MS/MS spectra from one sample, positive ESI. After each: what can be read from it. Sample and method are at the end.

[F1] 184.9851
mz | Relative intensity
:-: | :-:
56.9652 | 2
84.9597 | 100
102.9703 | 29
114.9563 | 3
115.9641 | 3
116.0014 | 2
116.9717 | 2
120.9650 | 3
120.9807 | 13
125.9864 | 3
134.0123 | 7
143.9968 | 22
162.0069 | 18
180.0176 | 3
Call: Likely inorganic or metal-containing ion. RT 0.2 min.

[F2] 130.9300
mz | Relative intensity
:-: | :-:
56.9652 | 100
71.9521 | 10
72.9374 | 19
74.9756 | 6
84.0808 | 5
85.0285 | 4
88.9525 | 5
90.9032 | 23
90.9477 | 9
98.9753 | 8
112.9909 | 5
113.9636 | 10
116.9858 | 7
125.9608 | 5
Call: Likely inorganic or metal-containing ion. RT 0.3 min.

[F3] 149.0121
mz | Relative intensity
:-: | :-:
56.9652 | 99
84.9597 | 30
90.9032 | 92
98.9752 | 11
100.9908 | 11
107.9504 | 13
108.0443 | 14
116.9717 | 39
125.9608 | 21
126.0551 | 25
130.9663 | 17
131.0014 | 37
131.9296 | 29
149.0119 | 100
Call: Likely inorganic or metal-containing ion. RT 0.3 min.

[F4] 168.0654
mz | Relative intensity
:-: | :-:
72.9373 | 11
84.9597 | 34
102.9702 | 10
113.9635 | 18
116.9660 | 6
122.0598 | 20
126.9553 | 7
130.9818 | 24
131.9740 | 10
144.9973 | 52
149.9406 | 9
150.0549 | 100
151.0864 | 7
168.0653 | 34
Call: Best ion formula, uncertain: C8H10NO3+. This spectrum alone may not be enough to confirm it. RT 0.3 min.

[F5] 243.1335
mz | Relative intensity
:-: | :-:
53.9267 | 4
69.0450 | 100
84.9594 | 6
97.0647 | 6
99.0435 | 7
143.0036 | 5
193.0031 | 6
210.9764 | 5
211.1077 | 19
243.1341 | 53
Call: Likely formula C11H18N2O4 ([M+H]+, ion C11H19N2O4+). RT 0.3 min.
Peak formulas, by exact mass: 243.1341: C11H19N2O4+ precursor; 211.1077: C10H15N2O3+ (loss of CH4O); 99.0435: C5H7O2+ (loss of C6H12N2O2); 97.0647: C6H9O+ (loss of C5H10N2O3); 69.0450: C3H5N2+ (loss of C8H14O4)

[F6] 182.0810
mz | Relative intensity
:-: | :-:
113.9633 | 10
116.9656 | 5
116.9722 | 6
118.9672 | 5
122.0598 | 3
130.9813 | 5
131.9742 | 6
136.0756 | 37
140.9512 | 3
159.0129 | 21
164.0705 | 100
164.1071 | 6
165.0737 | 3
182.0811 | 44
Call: Likely formula C9H11NO3 ([M+H]+, ion C9H12NO3+). RT 0.4 min.
Structure candidates for C9H11NO3 [M+H]+, most likely first: Tyrosine, NC(Cc1ccc(O)cc1)C(=O)O 13%; other 87%
Peak formulas, by exact mass: 182.0811: C9H12NO3+ precursor; 164.0705: C9H10NO2+ (loss of H2O); 136.0756: C8H10NO+ (loss of CH2O2)

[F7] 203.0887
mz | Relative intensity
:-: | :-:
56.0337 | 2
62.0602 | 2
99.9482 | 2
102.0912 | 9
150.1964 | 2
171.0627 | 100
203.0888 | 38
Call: Best ion formula, uncertain: C7H16NaO5+. RT 0.4 min.
Peak formulas, by exact mass: 203.0888: C7H16NaO5+ precursor; 171.0627: C6H12NaO4+ (loss of CH4O)

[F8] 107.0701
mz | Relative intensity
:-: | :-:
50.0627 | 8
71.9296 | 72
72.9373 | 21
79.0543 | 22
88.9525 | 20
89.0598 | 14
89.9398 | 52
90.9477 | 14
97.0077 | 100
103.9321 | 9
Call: Best ion formula, uncertain: C4H11O3+. This spectrum alone may not be enough to confirm it. Much of the strong signal is not assigned to this ion. RT 0.5 min.

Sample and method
Acquired on: Q Exactive
Method: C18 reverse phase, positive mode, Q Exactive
Run type: blank
Dataset: ONR Primary - Rat - plasma
Keywords: GNPS, ONR, sleep, metabolomics
